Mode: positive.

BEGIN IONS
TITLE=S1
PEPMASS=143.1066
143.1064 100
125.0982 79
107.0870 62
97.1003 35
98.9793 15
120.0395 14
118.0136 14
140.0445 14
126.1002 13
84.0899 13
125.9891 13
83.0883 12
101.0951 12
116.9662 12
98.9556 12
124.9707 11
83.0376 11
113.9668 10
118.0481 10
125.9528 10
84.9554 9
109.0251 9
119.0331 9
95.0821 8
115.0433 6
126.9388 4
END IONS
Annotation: Composition C8H15O2+; not identified further. RT = 90 s

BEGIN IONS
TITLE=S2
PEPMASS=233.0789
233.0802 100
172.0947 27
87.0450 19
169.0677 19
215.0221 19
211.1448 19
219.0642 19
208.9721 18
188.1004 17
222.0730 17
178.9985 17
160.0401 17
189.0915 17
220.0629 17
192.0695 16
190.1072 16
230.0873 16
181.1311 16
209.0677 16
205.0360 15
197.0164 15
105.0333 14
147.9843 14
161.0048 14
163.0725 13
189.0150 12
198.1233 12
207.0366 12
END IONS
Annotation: Ion formula probably C11H14NaO4+. This ion alone may not settle the call. Much of the strong signal is not assigned to this ion. RT = 91 s

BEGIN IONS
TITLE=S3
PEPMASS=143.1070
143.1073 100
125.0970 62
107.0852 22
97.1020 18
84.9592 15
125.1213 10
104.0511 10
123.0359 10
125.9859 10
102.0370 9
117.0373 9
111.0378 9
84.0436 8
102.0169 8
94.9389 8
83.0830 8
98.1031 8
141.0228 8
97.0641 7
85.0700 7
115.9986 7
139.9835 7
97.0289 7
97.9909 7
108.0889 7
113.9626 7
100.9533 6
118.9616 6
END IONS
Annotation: Composition C8H15O2+; not identified further. RT = 93 s

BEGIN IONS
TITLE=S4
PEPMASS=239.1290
163.0756 100 C10H11O2+ loss of C3H8O2
105.0329 49 C7H5O+
164.0811 18
199.0676 12
208.1080 12
239.1306 12 precursor
133.0807 12
123.0844 11
109.1042 11
95.0861 11 C7H11+
170.9940 11
89.0584 10 C4H9O2+
181.0844 10 C10H13O3+ loss of C3H6O
195.0320 10
172.0955 10
223.0549 10
233.0706 9
134.0885 9
160.9873 9
117.0997 9
209.0811 9 C11H13O4+ loss of C2H6
227.1025 9
173.0410 8
191.0185 8
198.1038 8
106.0420 8
206.1251 8
161.0655 7
END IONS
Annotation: Ion formula probably C13H19O4+. A better scan would help confirm this. RT = 93 s.
Ranked candidates for C13H18O4 [M+H]+: 1-(2-hydroxypropoxy)propan-2-yl benzoate, CC(O)COCC(C)OC(=O)c1ccccc1 31%; 1-(1-hydroxypropan-2-yloxy)propan-2-yl benzoate, CC(CO)OCC(C)OC(=O)c1ccccc1 7%; other 62%

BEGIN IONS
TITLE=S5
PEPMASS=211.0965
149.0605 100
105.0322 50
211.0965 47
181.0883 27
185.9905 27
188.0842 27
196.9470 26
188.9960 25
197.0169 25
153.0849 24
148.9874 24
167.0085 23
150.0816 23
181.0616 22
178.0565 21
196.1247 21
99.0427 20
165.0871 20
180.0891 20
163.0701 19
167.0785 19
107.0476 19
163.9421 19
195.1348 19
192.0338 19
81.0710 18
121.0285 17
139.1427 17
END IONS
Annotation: Ion formula probably C11H15O4+. Much of the strong signal is not assigned to this ion. RT = 93 s

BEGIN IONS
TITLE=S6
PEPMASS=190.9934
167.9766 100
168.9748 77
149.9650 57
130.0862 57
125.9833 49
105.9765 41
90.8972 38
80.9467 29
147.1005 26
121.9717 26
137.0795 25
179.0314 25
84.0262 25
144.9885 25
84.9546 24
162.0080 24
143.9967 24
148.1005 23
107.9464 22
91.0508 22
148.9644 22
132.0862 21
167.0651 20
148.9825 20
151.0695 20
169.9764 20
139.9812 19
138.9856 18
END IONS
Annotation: Neutral losses: C2H2O to 148.9825, CH2O2 to 144.9885. RT = 94 s

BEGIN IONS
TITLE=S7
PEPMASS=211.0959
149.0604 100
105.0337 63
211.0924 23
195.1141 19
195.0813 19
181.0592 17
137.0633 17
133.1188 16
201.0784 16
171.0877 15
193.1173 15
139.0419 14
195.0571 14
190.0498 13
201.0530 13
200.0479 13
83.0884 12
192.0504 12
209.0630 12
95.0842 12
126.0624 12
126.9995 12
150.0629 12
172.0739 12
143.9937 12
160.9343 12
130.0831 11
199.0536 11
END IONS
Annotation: Ion formula probably C11H15O4+. Much of the strong signal is not assigned to this ion. RT = 96 s

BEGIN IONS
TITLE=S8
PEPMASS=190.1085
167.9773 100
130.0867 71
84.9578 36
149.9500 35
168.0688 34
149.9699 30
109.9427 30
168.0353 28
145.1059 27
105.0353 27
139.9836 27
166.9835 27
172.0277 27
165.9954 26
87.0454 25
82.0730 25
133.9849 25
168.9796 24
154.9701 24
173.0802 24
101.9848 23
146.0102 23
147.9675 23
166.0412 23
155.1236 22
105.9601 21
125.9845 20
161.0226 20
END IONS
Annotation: Ion formula probably C8H16NO4+. A better scan would help confirm this. Much of the strong signal is not assigned to this ion. RT = 99 s

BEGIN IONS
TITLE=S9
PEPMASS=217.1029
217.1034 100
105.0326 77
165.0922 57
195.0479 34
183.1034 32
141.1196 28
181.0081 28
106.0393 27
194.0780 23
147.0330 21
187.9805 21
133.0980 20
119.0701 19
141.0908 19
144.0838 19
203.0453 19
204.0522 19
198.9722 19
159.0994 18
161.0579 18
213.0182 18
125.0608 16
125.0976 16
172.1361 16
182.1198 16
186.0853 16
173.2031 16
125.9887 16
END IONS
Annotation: Low-mass fragments fit 125.0976 C8H13O+, 125.0608 C7H9O2+, 119.0701 C5H11O3+. RT = 102 s

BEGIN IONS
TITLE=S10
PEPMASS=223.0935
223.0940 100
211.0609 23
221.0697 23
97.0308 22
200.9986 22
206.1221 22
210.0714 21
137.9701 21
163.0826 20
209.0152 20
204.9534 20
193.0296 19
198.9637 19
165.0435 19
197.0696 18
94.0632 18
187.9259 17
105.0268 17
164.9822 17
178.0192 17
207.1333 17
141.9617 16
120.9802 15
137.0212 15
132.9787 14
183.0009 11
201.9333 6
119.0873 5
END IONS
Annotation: Ion formula probably C10H16NaO4+. This ion alone may not settle the call. Much of the strong signal is not assigned to this ion. RT = 103 s

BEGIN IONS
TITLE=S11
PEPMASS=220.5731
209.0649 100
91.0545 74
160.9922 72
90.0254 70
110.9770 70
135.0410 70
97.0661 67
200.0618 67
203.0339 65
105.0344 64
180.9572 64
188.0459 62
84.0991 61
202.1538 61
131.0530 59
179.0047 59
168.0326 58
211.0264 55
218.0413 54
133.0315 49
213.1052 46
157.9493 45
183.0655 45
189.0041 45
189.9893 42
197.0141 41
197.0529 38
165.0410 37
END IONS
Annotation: Unassigned. RT = 110 s

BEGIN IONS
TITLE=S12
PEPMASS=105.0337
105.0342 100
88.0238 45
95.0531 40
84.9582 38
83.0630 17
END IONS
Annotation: Ion formula probably C7H5O+. A better scan would help confirm this. Much of the strong signal is not assigned to this ion. RT = 110 s

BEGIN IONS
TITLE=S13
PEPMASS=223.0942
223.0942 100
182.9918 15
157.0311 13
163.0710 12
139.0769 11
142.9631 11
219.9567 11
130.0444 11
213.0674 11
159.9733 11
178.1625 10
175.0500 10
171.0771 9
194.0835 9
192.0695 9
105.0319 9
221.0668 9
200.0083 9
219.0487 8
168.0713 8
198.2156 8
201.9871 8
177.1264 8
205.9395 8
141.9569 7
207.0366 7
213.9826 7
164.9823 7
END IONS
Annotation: Ion formula probably C10H16NaO4+. This ion alone may not settle the call. RT = 111 s

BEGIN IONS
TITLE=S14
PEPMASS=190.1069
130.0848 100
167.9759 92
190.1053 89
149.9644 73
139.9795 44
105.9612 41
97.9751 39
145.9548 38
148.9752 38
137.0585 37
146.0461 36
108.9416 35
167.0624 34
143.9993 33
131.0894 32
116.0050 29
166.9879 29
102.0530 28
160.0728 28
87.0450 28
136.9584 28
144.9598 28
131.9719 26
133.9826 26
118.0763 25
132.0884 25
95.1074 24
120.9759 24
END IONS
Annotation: Neutral losses: C2H4O2 to 130.0848. Low-mass fragments fit 87.0450 C4H7O2+. RT = 111 s

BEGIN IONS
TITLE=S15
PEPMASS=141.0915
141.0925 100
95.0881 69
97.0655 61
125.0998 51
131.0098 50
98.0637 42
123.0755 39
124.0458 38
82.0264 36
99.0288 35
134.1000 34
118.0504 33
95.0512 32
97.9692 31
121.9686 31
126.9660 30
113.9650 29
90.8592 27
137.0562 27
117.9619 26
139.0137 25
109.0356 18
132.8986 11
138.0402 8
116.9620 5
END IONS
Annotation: Ion formula probably C8H13O2+. Much of the strong signal is not assigned to this ion. RT = 112 s

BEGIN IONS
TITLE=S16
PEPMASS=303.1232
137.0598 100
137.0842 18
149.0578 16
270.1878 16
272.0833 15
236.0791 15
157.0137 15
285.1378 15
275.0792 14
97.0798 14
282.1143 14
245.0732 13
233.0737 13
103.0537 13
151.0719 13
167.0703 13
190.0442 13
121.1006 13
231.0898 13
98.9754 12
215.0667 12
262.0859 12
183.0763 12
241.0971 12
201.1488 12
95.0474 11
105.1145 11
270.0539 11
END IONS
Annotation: Ion formula probably C17H19O5+. Much of the strong signal is not assigned to this ion. RT = 114 s

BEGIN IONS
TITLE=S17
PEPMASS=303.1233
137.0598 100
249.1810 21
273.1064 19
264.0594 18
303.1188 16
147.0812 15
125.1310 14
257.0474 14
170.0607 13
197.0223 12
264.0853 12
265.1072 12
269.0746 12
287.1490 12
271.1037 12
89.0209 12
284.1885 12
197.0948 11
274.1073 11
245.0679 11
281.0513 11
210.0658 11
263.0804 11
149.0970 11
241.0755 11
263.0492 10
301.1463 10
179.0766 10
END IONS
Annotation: Ion formula probably C17H19O5+. Much of the strong signal is not assigned to this ion. RT = 117 s

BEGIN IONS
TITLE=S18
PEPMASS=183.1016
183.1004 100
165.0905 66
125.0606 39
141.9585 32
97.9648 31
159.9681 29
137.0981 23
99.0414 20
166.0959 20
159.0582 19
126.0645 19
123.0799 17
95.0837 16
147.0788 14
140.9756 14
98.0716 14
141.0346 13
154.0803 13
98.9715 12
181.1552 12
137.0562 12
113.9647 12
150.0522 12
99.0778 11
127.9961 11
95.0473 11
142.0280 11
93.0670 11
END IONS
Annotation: Composition C10H15O3+; not identified further. Much of the strong signal is not assigned to this ion. RT = 120 s

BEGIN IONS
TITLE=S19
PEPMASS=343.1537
163.0753 100 C10H11O2+
105.0334 24 C7H5O+
164.0782 20
253.0782 7
163.0497 6
317.1075 6
301.0522 6
138.8824 5
161.8662 5
172.9546 5
327.0669 5
163.0981 5 C7H15O4+
268.0774 5
257.0409 5
241.0754 5
244.0790 5
165.0282 5
265.0618 5
237.0974 4
125.0664 4
104.9005 4
175.0737 4
181.0615 4
239.0884 4
205.1101 4
245.0491 4
END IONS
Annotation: Tentatively Di(propylene glycol) dibenzoate, CC(COCC(C)OC(=O)c1ccccc1)OC(=O)c1ccccc1 (C20H22O5, [M+H]+). RT = 121 s.
Ranked candidates for C20H22O5 [M+H]+: Di(propylene glycol) dibenzoate, CC(COCC(C)OC(=O)c1ccccc1)OC(=O)c1ccccc1 61%; 2-(2-benzoyloxypropoxy)propyl benzoate, CC(COC(=O)c1ccccc1)OCC(C)OC(=O)c1ccccc1 8%; 3-(3-benzoyloxypropoxy)propyl benzoate, O=C(OCCCOCCCOC(=O)c1ccccc1)c1ccccc1 6%; other 25%

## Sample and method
Organism or sample type: Homo sapiens
Instrument: maXis (Bruker Daltonics maXis series)
Preparation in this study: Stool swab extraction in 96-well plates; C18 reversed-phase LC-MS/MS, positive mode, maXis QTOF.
Run details: material: human stool
Dataset: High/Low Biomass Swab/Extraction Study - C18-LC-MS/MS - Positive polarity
